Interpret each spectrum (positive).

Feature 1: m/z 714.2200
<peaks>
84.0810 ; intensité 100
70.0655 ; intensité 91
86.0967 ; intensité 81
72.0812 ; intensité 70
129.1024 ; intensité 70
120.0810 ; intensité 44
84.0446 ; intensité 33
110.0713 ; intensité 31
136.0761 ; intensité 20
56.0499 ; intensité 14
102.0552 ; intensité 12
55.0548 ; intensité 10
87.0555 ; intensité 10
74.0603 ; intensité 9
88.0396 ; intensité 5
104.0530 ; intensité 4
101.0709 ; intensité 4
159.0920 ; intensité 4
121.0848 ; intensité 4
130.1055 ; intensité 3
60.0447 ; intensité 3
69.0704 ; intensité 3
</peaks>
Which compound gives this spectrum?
Fragments with one fitting formula: 136.0761 C8H10NO+, 129.1024 C6H13N2O+, 120.0810 C8H10N+, 110.0713 C5H8N3+, 102.0552 C4H8NO2+, 87.0555 C3H7N2O+, 86.0967 C5H12N+, 84.0810 C5H10N+, 84.0446 C4H6NO+, 74.0603 C3H8NO+, 72.0812 C4H10N+, 70.0655 C4H8N+, 56.0499 C3H6N+, 55.0548 C4H7+. Often a marker: 136.0761 (tyrosine immonium), 120.0810 (phenylalanine immonium), 110.0713 (histidine immonium); isomers are possible. Tentative formulas, best first: C26H40N3O20+ (96% of fragment height). RT 221 s.

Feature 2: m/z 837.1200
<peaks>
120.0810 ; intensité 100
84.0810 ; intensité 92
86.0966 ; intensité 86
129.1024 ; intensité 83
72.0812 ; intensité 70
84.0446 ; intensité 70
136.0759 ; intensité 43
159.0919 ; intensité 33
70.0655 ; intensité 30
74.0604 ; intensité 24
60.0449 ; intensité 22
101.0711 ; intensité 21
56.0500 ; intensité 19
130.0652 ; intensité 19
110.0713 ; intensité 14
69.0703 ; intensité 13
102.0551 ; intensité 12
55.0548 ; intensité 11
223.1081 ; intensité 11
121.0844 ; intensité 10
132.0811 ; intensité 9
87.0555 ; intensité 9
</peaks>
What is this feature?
Fragments with one fitting formula: 159.0919 C10H11N2+, 136.0759 C8H10NO+, 132.0811 C9H10N+, 130.0652 C9H8N+, 129.1024 C6H13N2O+, 120.0810 C8H10N+, 110.0713 C5H8N3+, 102.0551 C4H8NO2+, 101.0711 C4H9N2O+, 87.0555 C3H7N2O+, 86.0966 C5H12N+, 84.0810 C5H10N+, 84.0446 C4H6NO+, 74.0604 C3H8NO+, 72.0812 C4H10N+, 70.0655 C4H8N+, 69.0703 C5H9+, 60.0449 C2H6NO+, 56.0500 C3H6N+, 55.0548 C4H7+. Often a marker: 159.0919 (tryptophan immonium), 136.0759 (tyrosine immonium), 130.0652 (indole methylene); isomers are possible. RT 231 s.

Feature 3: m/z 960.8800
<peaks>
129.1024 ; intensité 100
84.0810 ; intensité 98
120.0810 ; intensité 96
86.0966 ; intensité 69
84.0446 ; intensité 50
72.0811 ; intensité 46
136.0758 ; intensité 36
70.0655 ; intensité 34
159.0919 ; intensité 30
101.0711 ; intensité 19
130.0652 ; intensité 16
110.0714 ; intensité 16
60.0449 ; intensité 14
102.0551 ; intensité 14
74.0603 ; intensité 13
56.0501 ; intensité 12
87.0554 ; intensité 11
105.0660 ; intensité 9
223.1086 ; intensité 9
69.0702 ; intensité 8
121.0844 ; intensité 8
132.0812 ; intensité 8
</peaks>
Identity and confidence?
Fragments with one fitting formula: 159.0919 C10H11N2+, 136.0758 C8H10NO+, 132.0812 C9H10N+, 130.0652 C9H8N+, 129.1024 C6H13N2O+, 120.0810 C8H10N+, 110.0714 C5H8N3+, 105.0660 C3H9N2O2+, 102.0551 C4H8NO2+, 101.0711 C4H9N2O+, 87.0554 C3H7N2O+, 86.0966 C5H12N+, 84.0810 C5H10N+, 84.0446 C4H6NO+, 74.0603 C3H8NO+, 72.0811 C4H10N+, 70.0655 C4H8N+, 69.0702 C5H9+, 60.0449 C2H6NO+, 56.0501 C3H6N+. Often a marker: 159.0919 (tryptophan immonium), 136.0758 (tyrosine immonium), 130.0652 (indole methylene); isomers are possible. RT 242 s.

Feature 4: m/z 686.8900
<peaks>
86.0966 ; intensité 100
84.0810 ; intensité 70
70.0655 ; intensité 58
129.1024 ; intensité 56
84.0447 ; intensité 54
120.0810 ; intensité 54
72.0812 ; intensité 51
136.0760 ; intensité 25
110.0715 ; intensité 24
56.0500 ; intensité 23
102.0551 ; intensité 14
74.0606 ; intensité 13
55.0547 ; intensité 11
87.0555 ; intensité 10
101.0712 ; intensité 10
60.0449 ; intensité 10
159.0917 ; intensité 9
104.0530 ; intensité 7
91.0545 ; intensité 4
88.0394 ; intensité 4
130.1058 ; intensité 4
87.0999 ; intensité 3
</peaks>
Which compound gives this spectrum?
Fragments with one fitting formula: 159.0917 C10H11N2+, 136.0760 C8H10NO+, 129.1024 C6H13N2O+, 120.0810 C8H10N+, 110.0715 C5H8N3+, 102.0551 C4H8NO2+, 101.0712 C4H9N2O+, 87.0555 C3H7N2O+, 86.0966 C5H12N+, 84.0810 C5H10N+, 84.0447 C4H6NO+, 74.0606 C3H8NO+, 72.0812 C4H10N+, 70.0655 C4H8N+, 60.0449 C2H6NO+, 56.0500 C3H6N+, 55.0547 C4H7+. Often a marker: 136.0760 (tyrosine immonium), 120.0810 (phenylalanine immonium), 110.0715 (histidine immonium); isomers are possible. RT 258 s.

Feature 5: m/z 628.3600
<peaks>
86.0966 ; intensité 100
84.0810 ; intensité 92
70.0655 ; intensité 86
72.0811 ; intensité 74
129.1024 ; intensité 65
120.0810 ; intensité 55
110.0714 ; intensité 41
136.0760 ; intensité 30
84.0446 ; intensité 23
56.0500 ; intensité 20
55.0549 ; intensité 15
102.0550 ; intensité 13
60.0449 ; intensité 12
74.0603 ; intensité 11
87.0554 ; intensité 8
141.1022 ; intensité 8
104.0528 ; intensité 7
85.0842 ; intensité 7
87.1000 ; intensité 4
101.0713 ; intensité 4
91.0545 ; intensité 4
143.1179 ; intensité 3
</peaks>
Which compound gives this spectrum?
Fragments with one fitting formula: 141.1022 C7H13N2O+, 136.0760 C8H10NO+, 129.1024 C6H13N2O+, 120.0810 C8H10N+, 110.0714 C5H8N3+, 102.0550 C4H8NO2+, 87.0554 C3H7N2O+, 86.0966 C5H12N+, 84.0810 C5H10N+, 84.0446 C4H6NO+, 74.0603 C3H8NO+, 72.0811 C4H10N+, 70.0655 C4H8N+, 60.0449 C2H6NO+, 56.0500 C3H6N+, 55.0549 C4H7+. Often a marker: 136.0760 (tyrosine immonium), 120.0810 (phenylalanine immonium), 110.0714 (histidine immonium); isomers are possible. Tentative formulas, best first: C34H50N3O8+ (93% of fragment height). RT 265 s.

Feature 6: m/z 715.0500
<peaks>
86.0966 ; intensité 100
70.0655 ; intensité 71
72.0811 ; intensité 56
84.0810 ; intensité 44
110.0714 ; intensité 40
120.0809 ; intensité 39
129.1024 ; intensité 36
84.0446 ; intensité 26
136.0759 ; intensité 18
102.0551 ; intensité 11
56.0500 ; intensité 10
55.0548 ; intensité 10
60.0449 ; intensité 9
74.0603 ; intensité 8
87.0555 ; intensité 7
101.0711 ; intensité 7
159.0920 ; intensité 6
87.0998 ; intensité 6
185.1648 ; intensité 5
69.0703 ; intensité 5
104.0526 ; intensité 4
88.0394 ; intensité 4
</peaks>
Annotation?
Fragments with one fitting formula: 159.0920 C10H11N2+, 136.0759 C8H10NO+, 129.1024 C6H13N2O+, 120.0809 C8H10N+, 110.0714 C5H8N3+, 102.0551 C4H8NO2+, 101.0711 C4H9N2O+, 87.0555 C3H7N2O+, 86.0966 C5H12N+, 84.0810 C5H10N+, 84.0446 C4H6NO+, 74.0603 C3H8NO+, 72.0811 C4H10N+, 70.0655 C4H8N+, 60.0449 C2H6NO+, 56.0500 C3H6N+, 55.0548 C4H7+. Often a marker: 136.0759 (tyrosine immonium), 120.0809 (phenylalanine immonium), 110.0714 (histidine immonium); isomers are possible. RT 276 s.

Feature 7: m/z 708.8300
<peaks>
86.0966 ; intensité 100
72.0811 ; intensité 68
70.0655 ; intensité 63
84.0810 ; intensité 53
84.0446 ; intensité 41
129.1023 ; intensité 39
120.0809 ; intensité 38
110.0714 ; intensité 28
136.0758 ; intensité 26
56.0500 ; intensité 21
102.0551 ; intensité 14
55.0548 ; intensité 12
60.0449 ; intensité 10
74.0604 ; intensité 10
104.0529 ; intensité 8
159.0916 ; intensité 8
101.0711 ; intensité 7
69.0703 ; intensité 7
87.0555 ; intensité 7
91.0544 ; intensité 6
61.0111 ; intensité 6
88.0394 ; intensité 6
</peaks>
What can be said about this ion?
Fragments with one fitting formula: 159.0916 C10H11N2+, 136.0758 C8H10NO+, 129.1023 C6H13N2O+, 120.0809 C8H10N+, 110.0714 C5H8N3+, 102.0551 C4H8NO2+, 101.0711 C4H9N2O+, 91.0544 C7H7+, 88.0394 C3H6NO2+, 87.0555 C3H7N2O+, 86.0966 C5H12N+, 84.0810 C5H10N+, 84.0446 C4H6NO+, 74.0604 C3H8NO+, 72.0811 C4H10N+, 70.0655 C4H8N+, 69.0703 C5H9+, 60.0449 C2H6NO+, 56.0500 C3H6N+, 55.0548 C4H7+. Often a marker: 136.0758 (tyrosine immonium), 120.0809 (phenylalanine immonium), 110.0714 (histidine immonium); isomers are possible. RT 278 s.

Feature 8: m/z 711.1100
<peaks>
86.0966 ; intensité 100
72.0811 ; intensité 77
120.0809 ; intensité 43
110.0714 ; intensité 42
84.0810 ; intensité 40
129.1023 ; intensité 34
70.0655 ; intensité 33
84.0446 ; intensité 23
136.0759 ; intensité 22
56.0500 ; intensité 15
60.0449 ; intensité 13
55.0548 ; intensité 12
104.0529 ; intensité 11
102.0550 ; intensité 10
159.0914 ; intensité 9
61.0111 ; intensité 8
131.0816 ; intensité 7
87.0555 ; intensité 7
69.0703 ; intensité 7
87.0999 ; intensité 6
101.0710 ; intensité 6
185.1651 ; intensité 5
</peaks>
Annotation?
Fragments with one fitting formula: 159.0914 C10H11N2+, 136.0759 C8H10NO+, 131.0816 C5H11N2O2+, 129.1023 C6H13N2O+, 120.0809 C8H10N+, 110.0714 C5H8N3+, 102.0550 C4H8NO2+, 101.0710 C4H9N2O+, 87.0555 C3H7N2O+, 86.0966 C5H12N+, 84.0810 C5H10N+, 84.0446 C4H6NO+, 72.0811 C4H10N+, 70.0655 C4H8N+, 69.0703 C5H9+, 60.0449 C2H6NO+, 56.0500 C3H6N+, 55.0548 C4H7+. Often a marker: 136.0759 (tyrosine immonium), 120.0809 (phenylalanine immonium), 110.0714 (histidine immonium); isomers are possible. RT 283 s.

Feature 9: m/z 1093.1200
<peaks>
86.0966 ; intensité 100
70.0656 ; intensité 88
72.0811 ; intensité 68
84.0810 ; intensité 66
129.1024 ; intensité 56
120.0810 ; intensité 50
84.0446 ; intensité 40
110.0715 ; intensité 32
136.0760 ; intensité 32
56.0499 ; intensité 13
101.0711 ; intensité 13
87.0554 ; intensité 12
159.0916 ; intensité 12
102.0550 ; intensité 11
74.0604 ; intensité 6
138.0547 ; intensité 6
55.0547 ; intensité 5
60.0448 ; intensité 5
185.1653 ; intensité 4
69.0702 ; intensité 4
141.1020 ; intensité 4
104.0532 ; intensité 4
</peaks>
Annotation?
Fragments with one fitting formula: 159.0916 C10H11N2+, 136.0760 C8H10NO+, 129.1024 C6H13N2O+, 120.0810 C8H10N+, 110.0715 C5H8N3+, 102.0550 C4H8NO2+, 101.0711 C4H9N2O+, 87.0554 C3H7N2O+, 86.0966 C5H12N+, 84.0810 C5H10N+, 84.0446 C4H6NO+, 74.0604 C3H8NO+, 72.0811 C4H10N+, 70.0656 C4H8N+, 56.0499 C3H6N+, 55.0547 C4H7+. Often a marker: 136.0760 (tyrosine immonium), 120.0810 (phenylalanine immonium), 110.0715 (histidine immonium); isomers are possible. RT 284 s.

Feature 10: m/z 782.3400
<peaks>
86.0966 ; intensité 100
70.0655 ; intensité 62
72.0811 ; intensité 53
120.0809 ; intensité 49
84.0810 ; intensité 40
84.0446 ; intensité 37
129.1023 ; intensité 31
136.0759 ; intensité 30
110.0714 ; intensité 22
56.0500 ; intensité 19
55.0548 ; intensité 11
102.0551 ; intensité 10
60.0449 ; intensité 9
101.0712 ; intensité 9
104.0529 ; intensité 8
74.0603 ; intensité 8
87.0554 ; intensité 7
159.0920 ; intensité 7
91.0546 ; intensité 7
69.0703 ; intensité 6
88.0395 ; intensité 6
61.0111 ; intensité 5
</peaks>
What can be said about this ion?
Fragments with one fitting formula: 159.0920 C10H11N2+, 136.0759 C8H10NO+, 129.1023 C6H13N2O+, 120.0809 C8H10N+, 110.0714 C5H8N3+, 102.0551 C4H8NO2+, 101.0712 C4H9N2O+, 91.0546 C7H7+, 88.0395 C3H6NO2+, 87.0554 C3H7N2O+, 86.0966 C5H12N+, 84.0810 C5H10N+, 84.0446 C4H6NO+, 74.0603 C3H8NO+, 72.0811 C4H10N+, 70.0655 C4H8N+, 69.0703 C5H9+, 60.0449 C2H6NO+, 56.0500 C3H6N+, 55.0548 C4H7+. Often a marker: 136.0759 (tyrosine immonium), 120.0809 (phenylalanine immonium), 110.0714 (histidine immonium); isomers are possible. RT 304 s.

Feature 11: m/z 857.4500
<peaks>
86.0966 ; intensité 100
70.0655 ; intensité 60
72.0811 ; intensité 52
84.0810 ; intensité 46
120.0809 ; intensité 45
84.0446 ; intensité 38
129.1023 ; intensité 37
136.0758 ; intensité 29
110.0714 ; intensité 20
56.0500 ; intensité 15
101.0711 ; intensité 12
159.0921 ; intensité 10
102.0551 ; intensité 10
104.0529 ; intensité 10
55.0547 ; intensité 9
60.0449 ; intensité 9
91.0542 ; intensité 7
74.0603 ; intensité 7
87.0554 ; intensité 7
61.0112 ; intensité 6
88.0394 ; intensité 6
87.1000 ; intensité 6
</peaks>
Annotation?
Fragments with one fitting formula: 159.0921 C10H11N2+, 136.0758 C8H10NO+, 129.1023 C6H13N2O+, 120.0809 C8H10N+, 110.0714 C5H8N3+, 102.0551 C4H8NO2+, 101.0711 C4H9N2O+, 91.0542 C7H7+, 88.0394 C3H6NO2+, 87.0554 C3H7N2O+, 86.0966 C5H12N+, 84.0810 C5H10N+, 84.0446 C4H6NO+, 74.0603 C3H8NO+, 72.0811 C4H10N+, 70.0655 C4H8N+, 60.0449 C2H6NO+, 56.0500 C3H6N+, 55.0547 C4H7+. Often a marker: 136.0758 (tyrosine immonium), 120.0809 (phenylalanine immonium), 110.0714 (histidine immonium); isomers are possible. RT 304 s.

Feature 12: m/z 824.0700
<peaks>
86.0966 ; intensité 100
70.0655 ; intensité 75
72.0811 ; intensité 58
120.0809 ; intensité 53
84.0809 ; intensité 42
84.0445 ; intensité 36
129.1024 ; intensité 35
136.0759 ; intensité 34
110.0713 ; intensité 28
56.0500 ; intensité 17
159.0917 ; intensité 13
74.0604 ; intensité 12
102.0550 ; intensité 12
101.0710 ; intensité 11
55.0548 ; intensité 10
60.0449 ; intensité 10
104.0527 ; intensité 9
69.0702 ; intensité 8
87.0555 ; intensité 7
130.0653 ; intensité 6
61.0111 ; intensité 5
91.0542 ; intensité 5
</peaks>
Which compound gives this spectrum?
Fragments with one fitting formula: 159.0917 C10H11N2+, 136.0759 C8H10NO+, 130.0653 C9H8N+, 129.1024 C6H13N2O+, 120.0809 C8H10N+, 110.0713 C5H8N3+, 102.0550 C4H8NO2+, 101.0710 C4H9N2O+, 87.0555 C3H7N2O+, 86.0966 C5H12N+, 84.0809 C5H10N+, 84.0445 C4H6NO+, 74.0604 C3H8NO+, 72.0811 C4H10N+, 70.0655 C4H8N+, 69.0702 C5H9+, 60.0449 C2H6NO+, 56.0500 C3H6N+, 55.0548 C4H7+. Often a marker: 136.0759 (tyrosine immonium), 120.0809 (phenylalanine immonium), 110.0713 (histidine immonium); isomers are possible. RT 310 s.

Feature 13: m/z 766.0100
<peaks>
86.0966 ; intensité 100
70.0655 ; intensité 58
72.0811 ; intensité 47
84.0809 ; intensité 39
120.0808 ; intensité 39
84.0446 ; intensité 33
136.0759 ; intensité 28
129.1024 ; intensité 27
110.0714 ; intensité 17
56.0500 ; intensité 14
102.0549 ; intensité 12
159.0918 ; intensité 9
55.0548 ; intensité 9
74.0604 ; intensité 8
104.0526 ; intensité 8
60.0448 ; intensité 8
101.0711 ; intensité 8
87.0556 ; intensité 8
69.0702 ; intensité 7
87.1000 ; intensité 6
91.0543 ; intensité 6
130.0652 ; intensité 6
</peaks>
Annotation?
Fragments with one fitting formula: 159.0918 C10H11N2+, 136.0759 C8H10NO+, 130.0652 C9H8N+, 129.1024 C6H13N2O+, 120.0808 C8H10N+, 110.0714 C5H8N3+, 102.0549 C4H8NO2+, 101.0711 C4H9N2O+, 91.0543 C7H7+, 87.0556 C3H7N2O+, 86.0966 C5H12N+, 84.0809 C5H10N+, 84.0446 C4H6NO+, 74.0604 C3H8NO+, 72.0811 C4H10N+, 70.0655 C4H8N+, 69.0702 C5H9+, 60.0448 C2H6NO+, 56.0500 C3H6N+, 55.0548 C4H7+. Often a marker: 136.0759 (tyrosine immonium), 120.0808 (phenylalanine immonium), 110.0714 (histidine immonium); isomers are possible. RT 316 s.

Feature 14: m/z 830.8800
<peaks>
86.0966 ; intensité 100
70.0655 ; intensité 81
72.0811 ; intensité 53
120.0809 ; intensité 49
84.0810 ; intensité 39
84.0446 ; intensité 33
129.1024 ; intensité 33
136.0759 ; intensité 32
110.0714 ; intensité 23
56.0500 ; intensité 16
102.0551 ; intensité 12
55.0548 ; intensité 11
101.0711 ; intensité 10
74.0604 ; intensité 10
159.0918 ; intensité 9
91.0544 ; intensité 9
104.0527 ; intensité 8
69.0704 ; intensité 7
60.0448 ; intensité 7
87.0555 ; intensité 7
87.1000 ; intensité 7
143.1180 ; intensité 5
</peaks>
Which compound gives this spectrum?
Fragments with one fitting formula: 159.0918 C10H11N2+, 136.0759 C8H10NO+, 129.1024 C6H13N2O+, 120.0809 C8H10N+, 110.0714 C5H8N3+, 102.0551 C4H8NO2+, 101.0711 C4H9N2O+, 91.0544 C7H7+, 87.0555 C3H7N2O+, 86.0966 C5H12N+, 84.0810 C5H10N+, 84.0446 C4H6NO+, 74.0604 C3H8NO+, 72.0811 C4H10N+, 70.0655 C4H8N+, 69.0704 C5H9+, 60.0448 C2H6NO+, 56.0500 C3H6N+, 55.0548 C4H7+. Often a marker: 136.0759 (tyrosine immonium), 120.0809 (phenylalanine immonium), 110.0714 (histidine immonium); isomers are possible. RT 318 s.

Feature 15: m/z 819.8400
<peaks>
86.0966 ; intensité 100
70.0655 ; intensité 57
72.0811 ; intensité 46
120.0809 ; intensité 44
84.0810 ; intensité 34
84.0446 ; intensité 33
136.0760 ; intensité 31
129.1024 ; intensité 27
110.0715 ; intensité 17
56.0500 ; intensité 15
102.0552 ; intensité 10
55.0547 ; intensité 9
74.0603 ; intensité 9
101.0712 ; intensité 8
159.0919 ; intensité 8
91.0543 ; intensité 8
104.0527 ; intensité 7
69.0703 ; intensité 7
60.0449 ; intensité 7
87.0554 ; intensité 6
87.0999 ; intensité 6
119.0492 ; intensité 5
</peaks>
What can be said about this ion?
Fragments with one fitting formula: 159.0919 C10H11N2+, 136.0760 C8H10NO+, 129.1024 C6H13N2O+, 120.0809 C8H10N+, 110.0715 C5H8N3+, 102.0552 C4H8NO2+, 101.0712 C4H9N2O+, 91.0543 C7H7+, 87.0554 C3H7N2O+, 86.0966 C5H12N+, 84.0810 C5H10N+, 84.0446 C4H6NO+, 74.0603 C3H8NO+, 72.0811 C4H10N+, 70.0655 C4H8N+, 69.0703 C5H9+, 60.0449 C2H6NO+, 56.0500 C3H6N+, 55.0547 C4H7+. Often a marker: 136.0760 (tyrosine immonium), 120.0809 (phenylalanine immonium), 110.0715 (histidine immonium); isomers are possible. RT 320 s.

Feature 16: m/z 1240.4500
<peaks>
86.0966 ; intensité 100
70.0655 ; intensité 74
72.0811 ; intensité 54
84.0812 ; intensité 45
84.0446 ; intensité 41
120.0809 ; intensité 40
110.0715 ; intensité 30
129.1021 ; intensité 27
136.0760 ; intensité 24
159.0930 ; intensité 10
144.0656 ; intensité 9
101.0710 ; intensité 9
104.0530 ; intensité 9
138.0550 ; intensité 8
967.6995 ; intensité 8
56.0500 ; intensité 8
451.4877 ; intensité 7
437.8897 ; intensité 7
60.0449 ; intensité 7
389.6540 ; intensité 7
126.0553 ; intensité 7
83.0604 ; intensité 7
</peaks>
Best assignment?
Fragments with one fitting formula: 144.0656 C6H10NO3+, 138.0550 C7H8NO2+, 136.0760 C8H10NO+, 126.0553 C6H8NO2+, 120.0809 C8H10N+, 110.0715 C5H8N3+, 101.0710 C4H9N2O+, 86.0966 C5H12N+, 84.0812 C5H10N+, 84.0446 C4H6NO+, 83.0604 C4H7N2+, 72.0811 C4H10N+, 70.0655 C4H8N+, 60.0449 C2H6NO+, 56.0500 C3H6N+. Often a marker: 136.0760 (tyrosine immonium), 120.0809 (phenylalanine immonium), 110.0715 (histidine immonium); isomers are possible. RT 338 s.

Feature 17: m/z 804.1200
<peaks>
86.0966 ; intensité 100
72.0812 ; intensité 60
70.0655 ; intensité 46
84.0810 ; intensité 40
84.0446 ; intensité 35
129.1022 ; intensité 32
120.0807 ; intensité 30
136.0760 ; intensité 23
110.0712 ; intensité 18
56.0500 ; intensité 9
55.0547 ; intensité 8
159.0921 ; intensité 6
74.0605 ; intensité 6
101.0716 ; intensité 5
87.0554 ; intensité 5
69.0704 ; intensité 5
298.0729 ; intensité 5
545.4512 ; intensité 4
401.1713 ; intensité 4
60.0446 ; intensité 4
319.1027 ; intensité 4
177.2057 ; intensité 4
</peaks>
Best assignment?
Fragments with one fitting formula: 159.0921 C10H11N2+, 136.0760 C8H10NO+, 129.1022 C6H13N2O+, 120.0807 C8H10N+, 110.0712 C5H8N3+, 101.0716 C4H9N2O+, 87.0554 C3H7N2O+, 86.0966 C5H12N+, 84.0810 C5H10N+, 84.0446 C4H6NO+, 74.0605 C3H8NO+, 72.0812 C4H10N+, 70.0655 C4H8N+, 56.0500 C3H6N+, 55.0547 C4H7+. Often a marker: 136.0760 (tyrosine immonium), 120.0807 (phenylalanine immonium), 110.0712 (histidine immonium); isomers are possible. RT 366 s.

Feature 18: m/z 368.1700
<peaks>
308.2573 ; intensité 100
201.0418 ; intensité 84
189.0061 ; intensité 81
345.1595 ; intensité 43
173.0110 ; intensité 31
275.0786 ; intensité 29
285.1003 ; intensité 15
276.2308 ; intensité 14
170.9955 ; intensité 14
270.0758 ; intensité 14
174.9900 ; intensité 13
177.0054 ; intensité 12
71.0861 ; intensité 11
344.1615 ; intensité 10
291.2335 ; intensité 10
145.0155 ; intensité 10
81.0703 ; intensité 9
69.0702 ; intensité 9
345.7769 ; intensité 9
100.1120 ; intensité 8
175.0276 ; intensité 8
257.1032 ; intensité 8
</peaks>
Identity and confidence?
Fragments with one fitting formula: 100.1120 C6H14N+, 81.0703 C6H9+, 71.0861 C5H11+, 69.0702 C5H9+. RT 386 s.

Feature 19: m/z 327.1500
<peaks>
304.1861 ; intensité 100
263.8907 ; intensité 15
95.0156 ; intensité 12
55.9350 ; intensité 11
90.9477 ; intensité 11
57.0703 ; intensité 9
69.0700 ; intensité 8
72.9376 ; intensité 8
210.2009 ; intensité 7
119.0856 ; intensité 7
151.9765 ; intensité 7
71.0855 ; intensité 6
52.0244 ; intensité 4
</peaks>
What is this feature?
Fragments with one fitting formula: 119.0856 C9H11+, 71.0855 C5H11+, 69.0700 C5H9+, 57.0703 C4H9+. RT 402 s.

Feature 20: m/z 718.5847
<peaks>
576.5074 ; intensité 100
95.0856 ; intensité 79 C7H11+
60.0449 ; intensité 70 C2H6NO+
81.0701 ; intensité 64 C6H9+
538.5212 ; intensité 55 C34H68NO3+ (loss of C6H12O6)
67.0546 ; intensité 47 C5H7+
57.0704 ; intensité 43 C4H9+
577.5084 ; intensité 41
282.2791 ; intensité 39 C18H36NO+
71.0858 ; intensité 38 C5H11+
264.2688 ; intensité 38 C18H34N+
300.2902 ; intensité 33 C18H38NO2+
83.0857 ; intensité 27 C6H11+
109.1015 ; intensité 25 C8H13+
69.0702 ; intensité 24 C5H9+
85.1014 ; intensité 22 C6H13+
556.5286 ; intensité 21 C34H70NO4+ (loss of C6H10O5)
123.1170 ; intensité 20 C9H15+
97.1013 ; intensité 17 C7H13+
96.0888 ; intensité 15
82.0735 ; intensité 14
93.0700 ; intensité 12 C7H9+
</peaks>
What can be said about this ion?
Ion formula probably C40H80NO9+. This scan alone may not settle the call. RT 559 s.

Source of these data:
Sample origin: Mus musculus
Instrument: Q Exactive
Preparation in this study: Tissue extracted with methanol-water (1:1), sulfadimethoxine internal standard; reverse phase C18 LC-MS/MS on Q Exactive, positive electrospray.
Material: ileum
Method: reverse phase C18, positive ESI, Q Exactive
Extract: methanol-water (1:1)
Dataset: ABX 3D Mouse Plates 1-16
